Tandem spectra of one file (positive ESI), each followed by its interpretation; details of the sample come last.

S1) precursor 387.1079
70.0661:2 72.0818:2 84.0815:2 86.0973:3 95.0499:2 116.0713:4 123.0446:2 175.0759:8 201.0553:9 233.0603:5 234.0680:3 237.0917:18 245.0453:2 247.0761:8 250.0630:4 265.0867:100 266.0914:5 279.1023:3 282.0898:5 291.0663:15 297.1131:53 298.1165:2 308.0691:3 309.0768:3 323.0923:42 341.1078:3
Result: Tentatively DCA-CC, COc1cc(C2Oc3c(OC)cc(C=CC(=O)O)cc3C2C(=O)O)ccc1O or a related isomer (C20H18O8, [M+H]+). Estimated probability 0.54. Retention time: 10.8 min.
Ranked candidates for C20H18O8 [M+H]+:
- COc1cc(C=C2C(=O)OC(c3ccc(O)c(OC)c3)C2C(=O)O)ccc1O, p=8%
- COc1cc(C=C(C(=O)O)C(=Cc2ccc(O)c(OC)c2)C(=O)O)ccc1O, p=6%
- DCA-CC, COc1cc(C2Oc3c(OC)cc(C=CC(=O)O)cc3C2C(=O)O)ccc1O, p=5%
- COc1cc(C=C(C(=O)O)c2c(C=CC(=O)O)ccc(OC)c2O)ccc1O, p=3%
- something else, p=78%
Annotated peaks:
- m/z 175.0759 C11H11O2+
- m/z 201.0553 C12H9O3+
- m/z 233.0603 C16H9O2+
- m/z 237.0917 C16H13O2+
- m/z 247.0761 C17H11O2+
- m/z 265.0867 C17H13O3+
- m/z 291.0663 C18H11O4+ loss of C2H8O4
- m/z 297.1131 C18H17O4+ loss of C2H2O4
- m/z 323.0923 C19H15O5+ loss of CH2O2 + H2O

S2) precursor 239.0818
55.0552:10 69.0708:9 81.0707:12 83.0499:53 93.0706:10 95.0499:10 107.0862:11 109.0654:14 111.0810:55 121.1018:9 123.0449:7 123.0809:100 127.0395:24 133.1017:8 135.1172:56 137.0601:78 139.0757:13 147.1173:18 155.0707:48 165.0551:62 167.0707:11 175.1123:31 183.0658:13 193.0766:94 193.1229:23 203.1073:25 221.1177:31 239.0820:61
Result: Best ion formula, uncertain: C14H11N2O2+. This scan alone may not settle the call. Retention time: 10.8 min.

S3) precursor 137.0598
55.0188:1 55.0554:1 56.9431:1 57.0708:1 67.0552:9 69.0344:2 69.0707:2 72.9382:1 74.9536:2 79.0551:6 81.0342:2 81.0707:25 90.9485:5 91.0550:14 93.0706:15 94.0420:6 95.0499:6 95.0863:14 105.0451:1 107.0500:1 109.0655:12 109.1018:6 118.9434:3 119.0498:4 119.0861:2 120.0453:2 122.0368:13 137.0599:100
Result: Likely formula C8H8O2 ([M+H]+, ion C8H9O2+). Estimated probability 0.81. Retention time: 10.8 min.
Annotated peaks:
- m/z 55.0188 C3H3O+ loss of C5H6O
- m/z 55.0554 C4H7+ loss of C4H2O2
- m/z 67.0552 C5H7+ loss of C3H2O2
- m/z 69.0344 C4H5O+ loss of C4H4O
- m/z 79.0551 C6H7+ loss of C2H2O2
- m/z 81.0342 C5H5O+ loss of C3H4O
- m/z 81.0707 C6H9+ loss of C2O2
- m/z 91.0550 C7H7+ loss of CH2O2
- m/z 93.0706 C7H9+ loss of CO2
- m/z 94.0420 C6H6O+•
- m/z 95.0499 C6H7O+ loss of C2H2O
- m/z 107.0500 C7H7O+ loss of CH2O
- m/z 109.0655 C7H9O+ loss of CO
- m/z 119.0498 C8H7O+ loss of H2O
- m/z 122.0368 C7H6O2+•
- m/z 137.0599 C8H9O2+ precursor

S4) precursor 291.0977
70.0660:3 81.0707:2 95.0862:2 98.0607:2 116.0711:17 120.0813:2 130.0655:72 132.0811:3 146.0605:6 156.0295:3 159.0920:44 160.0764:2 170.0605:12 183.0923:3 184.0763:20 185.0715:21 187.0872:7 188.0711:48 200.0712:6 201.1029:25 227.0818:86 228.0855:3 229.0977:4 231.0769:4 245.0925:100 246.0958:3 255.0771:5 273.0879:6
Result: [M+H]+ of C14H14N2O5; best candidate, uncertain: Malonyltryptophan, O=C(O)CC(=O)NC(Cc1c[nH]c2ccccc12)C(=O)O. Likely class: Carboxylic acids and derivatives. Estimated probability 0.67. Retention time: 10.8 min.
Ranked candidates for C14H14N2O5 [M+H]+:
- Malonyltryptophan, O=C(O)CC(=O)NC(Cc1c[nH]c2ccccc12)C(=O)O, p=67%
- something else, p=33%
Annotated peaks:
- m/z 116.0711 C5H10NO2+
- m/z 130.0655 C9H8N+
- m/z 146.0605 C9H8NO+
- m/z 159.0920 C10H11N2+
- m/z 170.0605 C11H8NO+
- m/z 184.0763 C12H10NO+
- m/z 185.0715 C11H9N2O+
- m/z 187.0872 C11H11N2O+
- m/z 188.0711 C11H10NO2+
- m/z 200.0712 C12H10NO2+ loss of C2H5NO3
- m/z 201.1029 C12H13N2O+ loss of C2H2O4
- m/z 227.0818 C13H11N2O2+ loss of CH2O2 + H2O
- m/z 229.0977 C13H13N2O2+ loss of CH2O3
- m/z 231.0769 C12H11N2O3+ loss of C2H4O2
- m/z 245.0925 C13H13N2O3+ loss of CH2O2
- m/z 255.0771 C14H11N2O3+ loss of 2 H2O
- m/z 273.0879 C14H13N2O4+ loss of H2O

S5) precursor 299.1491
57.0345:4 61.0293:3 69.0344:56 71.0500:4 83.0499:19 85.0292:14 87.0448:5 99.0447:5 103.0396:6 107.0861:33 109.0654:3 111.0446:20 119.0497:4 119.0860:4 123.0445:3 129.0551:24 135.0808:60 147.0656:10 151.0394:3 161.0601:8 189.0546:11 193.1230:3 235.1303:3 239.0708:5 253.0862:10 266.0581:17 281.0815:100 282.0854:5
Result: Best ion formula, uncertain: C15H23O6+. This scan alone may not settle the call. Estimated probability 0.83. Retention time: 10.8 min.
Annotated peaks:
- m/z 69.0344 C4H5O+
- m/z 83.0499 C5H7O+
- m/z 85.0292 C4H5O2+
- m/z 87.0448 C4H7O2+
- m/z 99.0447 C5H7O2+
- m/z 103.0396 C4H7O3+
- m/z 107.0861 C8H11+
- m/z 111.0446 C6H7O2+
- m/z 129.0551 C6H9O3+
- m/z 135.0808 C9H11O+
- m/z 147.0656 C6H11O4+
- m/z 161.0601 C10H9O2+

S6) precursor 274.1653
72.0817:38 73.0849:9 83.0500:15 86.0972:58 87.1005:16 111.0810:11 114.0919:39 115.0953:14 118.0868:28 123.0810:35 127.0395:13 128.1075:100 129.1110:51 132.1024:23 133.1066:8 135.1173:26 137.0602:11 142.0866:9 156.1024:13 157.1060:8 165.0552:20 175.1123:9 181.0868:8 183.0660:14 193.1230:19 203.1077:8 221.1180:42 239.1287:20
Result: Best ion formula, uncertain: C13H24NO5+. Estimated probability 0.77. Retention time: 10.8 min.
Annotated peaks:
- m/z 83.0500 C5H7O+
- m/z 111.0810 C7H11O+
- m/z 123.0810 C8H11O+
- m/z 127.0395 C6H7O3+
- m/z 135.1173 C10H15+
- m/z 137.0602 C8H9O2+
- m/z 156.1024 C8H14NO2+
- m/z 175.1123 C12H15O+ loss of CH9NO4
- m/z 181.0868 C10H13O3+ loss of C3H11NO2
- m/z 193.1230 C12H17O2+ loss of CH7NO3
- m/z 203.1077 C13H15O2+ loss of H9NO3
- m/z 221.1180 C13H17O3+ loss of 2 H2O + NH3
- m/z 239.1287 C13H19O4+ loss of H2O + NH3

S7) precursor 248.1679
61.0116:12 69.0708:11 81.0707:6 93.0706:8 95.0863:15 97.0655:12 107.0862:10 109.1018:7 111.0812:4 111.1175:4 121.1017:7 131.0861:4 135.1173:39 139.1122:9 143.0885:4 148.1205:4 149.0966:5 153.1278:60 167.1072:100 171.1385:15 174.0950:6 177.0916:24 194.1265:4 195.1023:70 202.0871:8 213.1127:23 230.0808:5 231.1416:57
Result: Best ion formula, uncertain: C12H26NO2S+. This scan alone may not settle the call. Estimated probability 0.81. Retention time: 10.9 min.
Annotated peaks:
- m/z 61.0116 C2H5S+
- m/z 69.0708 C5H9+
- m/z 81.0707 C6H9+
- m/z 93.0706 C7H9+
- m/z 95.0863 C7H11+
- m/z 97.0655 C6H9O+
- m/z 107.0862 C8H11+
- m/z 109.1018 C8H13+
- m/z 111.1175 C8H15+
- m/z 121.1017 C9H13+
- m/z 135.1173 C10H15+
- m/z 139.1122 C9H15O+
- m/z 153.1278 C10H17O+ loss of C2H9NOS
- m/z 171.1385 C10H19O2+ loss of C2H7NS
- m/z 174.0950 C8H16NOS+ loss of C4H10O
- m/z 231.1416 C12H23O2S+ loss of NH3

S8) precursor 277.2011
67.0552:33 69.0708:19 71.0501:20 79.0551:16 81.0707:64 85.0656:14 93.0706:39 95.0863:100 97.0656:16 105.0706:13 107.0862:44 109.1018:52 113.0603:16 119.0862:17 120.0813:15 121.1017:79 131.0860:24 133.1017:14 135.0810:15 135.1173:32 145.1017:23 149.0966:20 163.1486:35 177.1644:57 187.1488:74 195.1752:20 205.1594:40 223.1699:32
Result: Mass differences fit 3 H2O to 223.1699. Tentative formulas, best first: C14H29O5+ (score 0.84, explains 100%). Top candidate: [M+H]+ of C14H28O5. Under C14H29O5+: main product ions: 223.1699 C14H23O2+, 205.1594 C14H21O+, 195.1752 C13H23O+, 187.1488 C14H19+, 177.1644 C13H21+, 163.1486 C12H19+, 149.0966 C10H13O+, 145.1017 C11H13+, 135.1173 C10H15+, 135.0810 C9H11O+, 133.1017 C10H13+, 131.0860 C10H11+, 121.1017 C9H13+, 119.0862 C9H11+, 113.0603 C6H9O2+, 109.1018 C8H13+, 107.0862 C8H11+, 105.0706 C8H9+, 97.0656 C6H9O+, 95.0863 C7H11+, 93.0706 C7H9+, 85.0656 C5H9O+, 81.0707 C6H9+, 79.0551 C6H7+, 71.0501 C4H7O+, 69.0708 C5H9+, 67.0552 C5H7+. Retention time: 10.9 min.

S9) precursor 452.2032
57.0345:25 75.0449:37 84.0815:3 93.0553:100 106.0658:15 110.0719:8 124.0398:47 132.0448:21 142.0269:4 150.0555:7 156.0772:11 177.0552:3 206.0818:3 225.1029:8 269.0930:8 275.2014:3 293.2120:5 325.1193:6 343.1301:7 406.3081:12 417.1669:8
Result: Likely formula C21H26N2O8 ([M+NH4]+, ion C21H30N3O8+). Likely class: Benzene and substituted derivatives. This scan alone may not settle the call. Estimated probability 0.84. Retention time: 10.9 min.
Ranked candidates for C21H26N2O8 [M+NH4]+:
- O=C(Nc1ccc(Cc2ccc(NC(=O)OCC(O)CO)cc2)cc1)OCC(O)CO (in silico), p=17%
- O=C(Nc1ccc(Cc2ccc(NC(=O)OC(CO)CO)cc2)cc1)OC(CO)CO, p=5%
- something else, p=78%
Annotated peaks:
- m/z 57.0345 C3H5O+
- m/z 75.0449 C3H7O2+
- m/z 93.0553 C3H9O3+
- m/z 106.0658 C7H8N+
- m/z 110.0719 C5H8N3+
- m/z 124.0398 C6H6NO2+
- m/z 132.0448 C8H6NO+
- m/z 150.0555 C8H8NO2+
- m/z 156.0772 C6H10N3O2+
- m/z 225.1029 C14H13N2O+
- m/z 293.2120 C18H29O3+
- m/z 325.1193 C18H17N2O4+
- m/z 343.1301 C18H19N2O5+
- m/z 417.1669 C21H25N2O7+ loss of H2O + NH3

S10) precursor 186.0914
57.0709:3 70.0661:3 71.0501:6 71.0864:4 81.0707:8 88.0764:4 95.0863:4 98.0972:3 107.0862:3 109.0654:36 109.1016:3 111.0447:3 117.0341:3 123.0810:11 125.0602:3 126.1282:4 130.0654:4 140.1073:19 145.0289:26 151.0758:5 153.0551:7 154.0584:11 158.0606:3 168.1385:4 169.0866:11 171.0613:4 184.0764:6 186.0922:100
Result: Best ion formula, uncertain: C12H12NO+. This spectrum alone may not be enough to confirm it. Retention time: 10.9 min.

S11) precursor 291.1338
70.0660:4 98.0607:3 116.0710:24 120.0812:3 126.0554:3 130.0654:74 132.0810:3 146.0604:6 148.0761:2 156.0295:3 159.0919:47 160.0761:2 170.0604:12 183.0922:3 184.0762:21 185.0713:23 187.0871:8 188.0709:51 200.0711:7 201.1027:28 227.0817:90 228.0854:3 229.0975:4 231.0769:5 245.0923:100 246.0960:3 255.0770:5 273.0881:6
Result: Reads as metal adduct ion. Estimated probability 0.51. Retention time: 10.9 min.

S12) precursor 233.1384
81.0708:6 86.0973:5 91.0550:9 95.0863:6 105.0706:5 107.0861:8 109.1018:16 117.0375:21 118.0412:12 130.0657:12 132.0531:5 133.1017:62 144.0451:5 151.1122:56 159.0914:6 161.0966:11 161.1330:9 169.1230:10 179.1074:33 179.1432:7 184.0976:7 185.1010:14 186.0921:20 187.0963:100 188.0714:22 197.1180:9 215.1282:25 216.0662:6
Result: The ion is C11H21O5+. Estimated probability 0.97. Retention time: 10.9 min.
Annotated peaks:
- m/z 81.0708 C6H9+
- m/z 91.0550 C7H7+
- m/z 95.0863 C7H11+
- m/z 105.0706 C8H9+
- m/z 107.0861 C8H11+
- m/z 109.1018 C8H13+
- m/z 118.0412 C8H6O+•
- m/z 133.1017 C10H13+
- m/z 151.1122 C10H15O+ loss of CH6O4
- m/z 161.0966 C11H13O+ loss of H8O4
- m/z 169.1230 C10H17O2+ loss of CH2O2 + H2O
- m/z 179.1074 C11H15O2+ loss of 3 H2O
- m/z 197.1180 C11H17O3+ loss of 2 H2O
- m/z 215.1282 C11H19O4+ loss of H2O

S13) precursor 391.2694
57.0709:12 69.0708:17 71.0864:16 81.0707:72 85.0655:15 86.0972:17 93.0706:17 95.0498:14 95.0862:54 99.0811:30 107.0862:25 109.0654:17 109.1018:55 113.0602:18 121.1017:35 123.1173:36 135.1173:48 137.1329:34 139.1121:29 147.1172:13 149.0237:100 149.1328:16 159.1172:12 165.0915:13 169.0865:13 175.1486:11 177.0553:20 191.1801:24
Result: Low-mass fragments fit 159.1172 C12H15+, 149.1328 C11H17+, 147.1172 C11H15+, 137.1329 C10H17+, 135.1173 C10H15+, 123.1173 C9H15+, 121.1017 C9H13+, 109.1018 C8H13+, 109.0654 C7H9O+, 107.0862 C8H11+, 99.0811 C6H11O+, 95.0862 C7H11+, 95.0498 C6H7O+, 93.0706 C7H9+, 86.0972 C5H12N+, 85.0655 C5H9O+, 81.0707 C6H9+, 71.0864 C5H11+, 69.0708 C5H9+, 57.0709 C4H9+. Often a marker: 86.0972 (leucine or isoleucine immonium); isomers are possible. Retention time: 10.9 min.

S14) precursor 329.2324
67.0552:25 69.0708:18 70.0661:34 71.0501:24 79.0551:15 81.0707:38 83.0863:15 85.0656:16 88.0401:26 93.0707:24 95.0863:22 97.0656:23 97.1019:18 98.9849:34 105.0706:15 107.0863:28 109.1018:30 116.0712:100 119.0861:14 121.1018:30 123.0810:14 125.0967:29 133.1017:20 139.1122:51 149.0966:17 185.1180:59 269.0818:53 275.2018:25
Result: Mass differences fit 3 H2O to 275.2018. Low-mass fragments fit 121.1018 C9H13+, 119.0861 C9H11+, 116.0712 C5H10NO2+, 109.1018 C8H13+, 107.0863 C8H11+, 105.0706 C8H9+, 97.1019 C7H13+, 97.0656 C6H9O+, 95.0863 C7H11+, 93.0707 C7H9+, 88.0401 C3H6NO2+, 85.0656 C5H9O+, 83.0863 C6H11+, 81.0707 C6H9+, 79.0551 C6H7+, 71.0501 C4H7O+, 70.0661 C4H8N+, 69.0708 C5H9+, 67.0552 C5H7+. Often a marker: 70.0661 (proline immonium); isomers are possible. Retention time: 10.9 min.

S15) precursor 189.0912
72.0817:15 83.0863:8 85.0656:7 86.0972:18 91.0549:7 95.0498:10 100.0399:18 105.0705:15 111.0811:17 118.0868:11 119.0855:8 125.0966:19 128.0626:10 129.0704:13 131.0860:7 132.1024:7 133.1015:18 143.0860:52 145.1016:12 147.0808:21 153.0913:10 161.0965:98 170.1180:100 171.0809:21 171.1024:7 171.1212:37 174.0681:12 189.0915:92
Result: Mass differences fit H2O to 171.0809, CO to 161.0965, C2H2O to 147.0808, CH2O2 to 143.0860. Low-mass fragments fit 145.1016 C11H13+, 143.0860 C11H11+, 133.1015 C10H13+, 131.0860 C10H11+, 129.0704 C10H9+, 119.0855 C9H11+, 111.0811 C7H11O+, 105.0705 C8H9+, 95.0498 C6H7O+, 91.0549 C7H7+, 86.0972 C5H12N+, 85.0656 C5H9O+, 83.0863 C6H11+, 72.0817 C4H10N+. Often a marker: 86.0972 (leucine or isoleucine immonium); isomers are possible. Retention time: 10.9 min.

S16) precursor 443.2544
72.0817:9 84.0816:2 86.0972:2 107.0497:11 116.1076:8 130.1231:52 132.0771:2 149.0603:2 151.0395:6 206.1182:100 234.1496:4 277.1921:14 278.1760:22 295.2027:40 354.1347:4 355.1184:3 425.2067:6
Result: Likely formula C25H34N2O5 ([M+H]+, ion C25H35N2O5+). Estimated probability 0.81. Retention time: 10.9 min.
Ranked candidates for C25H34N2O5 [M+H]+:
- O=C(CCc1ccc(O)cc1)NCCCN(CCCCO)C(=O)CCc1ccc(O)cc1 (in silico), p=18%
- something else, p=82%
Annotated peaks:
- m/z 72.0817 C4H10N+
- m/z 107.0497 C7H7O+
- m/z 116.1076 C6H14NO+
- m/z 130.1231 C7H16NO+
- m/z 151.0395 C8H7O3+
- m/z 206.1182 C12H16NO2+
- m/z 234.1496 C14H20NO2+
- m/z 277.1921 C16H25N2O2+
- m/z 278.1760 C16H24NO3+
- m/z 295.2027 C16H27N2O3+

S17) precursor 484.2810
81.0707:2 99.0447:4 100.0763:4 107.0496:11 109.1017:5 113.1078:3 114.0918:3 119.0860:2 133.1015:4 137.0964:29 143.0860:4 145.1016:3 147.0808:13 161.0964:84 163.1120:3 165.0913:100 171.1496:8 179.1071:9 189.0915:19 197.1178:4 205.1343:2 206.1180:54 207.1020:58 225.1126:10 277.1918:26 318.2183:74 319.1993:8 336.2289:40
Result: [M+H]+ of C27H37N3O5; best candidate, uncertain: CC(=O)NCCCCN(CCCNC(=O)CCc1ccc(O)cc1)C(=O)CCc1ccc(O)cc1. Estimated probability 0.60. Retention time: 10.9 min.
Ranked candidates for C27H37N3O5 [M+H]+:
- CC(=O)NCCCCN(CCCNC(=O)CCc1ccc(O)cc1)C(=O)CCc1ccc(O)cc1, p=60%
- something else, p=40%
Annotated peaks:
- m/z 99.0447 C5H7O2+
- m/z 100.0763 C5H10NO+
- m/z 107.0496 C7H7O+
- m/z 109.1017 C8H13+
- m/z 137.0964 C9H13O+
- m/z 143.0860 C11H11+
- m/z 147.0808 C10H11O+
- m/z 161.0964 C11H13O+
- m/z 165.0913 C10H13O2+
- m/z 171.1496 C9H19N2O+
- m/z 179.1071 C11H15O2+
- m/z 189.0915 C12H13O2+
- m/z 197.1178 C11H17O3+
- m/z 206.1180 C12H16NO2+
- m/z 207.1020 C12H15O3+
- m/z 225.1126 C12H17O4+
- m/z 277.1918 C16H25N2O2+
- m/z 318.2183 C18H28N3O2+
- m/z 336.2289 C18H30N3O3+

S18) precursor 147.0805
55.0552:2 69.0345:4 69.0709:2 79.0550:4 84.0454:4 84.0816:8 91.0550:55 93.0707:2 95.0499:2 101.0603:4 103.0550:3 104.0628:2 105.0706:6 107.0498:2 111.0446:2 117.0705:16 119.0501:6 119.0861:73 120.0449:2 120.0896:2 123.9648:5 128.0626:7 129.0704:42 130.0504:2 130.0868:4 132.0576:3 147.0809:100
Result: Mass differences fit H2O to 129.0704, CO to 119.0861, CH2O to 117.0705. Low-mass fragments fit 129.0704 C10H9+, 119.0861 C9H11+, 117.0705 C9H9+, 105.0706 C8H9+, 91.0550 C7H7+, 84.0816 C5H10N+, 69.0345 C4H5O+. Often a marker: 91.0550 (benzyl or tropylium); isomers are possible. Retention time: 10.9 min.

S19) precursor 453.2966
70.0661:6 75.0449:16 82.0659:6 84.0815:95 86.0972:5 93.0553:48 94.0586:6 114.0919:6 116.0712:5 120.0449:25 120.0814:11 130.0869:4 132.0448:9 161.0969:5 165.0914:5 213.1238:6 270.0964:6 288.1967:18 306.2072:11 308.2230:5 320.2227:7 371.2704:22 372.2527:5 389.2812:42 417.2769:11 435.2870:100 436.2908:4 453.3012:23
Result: Likely formula C24H40N2O6 ([M+H]+, ion C24H41N2O6+). Estimated probability 0.75. Retention time: 11.0 min.
Annotated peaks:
- m/z 70.0661 C4H8N+
- m/z 75.0449 C3H7O2+
- m/z 82.0659 C5H8N+
- m/z 84.0815 C5H10N+
- m/z 86.0972 C5H12N+
- m/z 93.0553 C3H9O3+
- m/z 114.0919 C6H12NO+
- m/z 116.0712 C5H10NO2+
- m/z 120.0449 C7H6NO+
- m/z 120.0814 C8H10N+
- m/z 130.0869 C6H12NO2+
- m/z 132.0448 C8H6NO+
- m/z 161.0969 C11H13O+
- m/z 165.0914 C10H13O2+
- m/z 213.1238 C10H17N2O3+
- m/z 288.1967 C18H26NO2+
- m/z 306.2072 C18H28NO3+
- m/z 308.2230 C18H30NO3+
- m/z 320.2227 C19H30NO3+
- m/z 371.2704 C23H35N2O2+ loss of CH6O4
- m/z 389.2812 C23H37N2O3+ loss of CH2O2 + H2O
- m/z 417.2769 C24H37N2O4+ loss of 2 H2O
- m/z 435.2870 C24H39N2O5+ loss of H2O
- m/z 453.3012 C24H41N2O6+ precursor

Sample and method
Source: Mus musculus
MS platform: Q-Exactive
Study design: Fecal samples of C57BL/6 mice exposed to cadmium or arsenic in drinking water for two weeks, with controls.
Method: nanoLC Q-Exactive positive DDA
Material: feces
Time: 2 weeks exposure
Strain: C57BL/6
Medium: drinking water
Project: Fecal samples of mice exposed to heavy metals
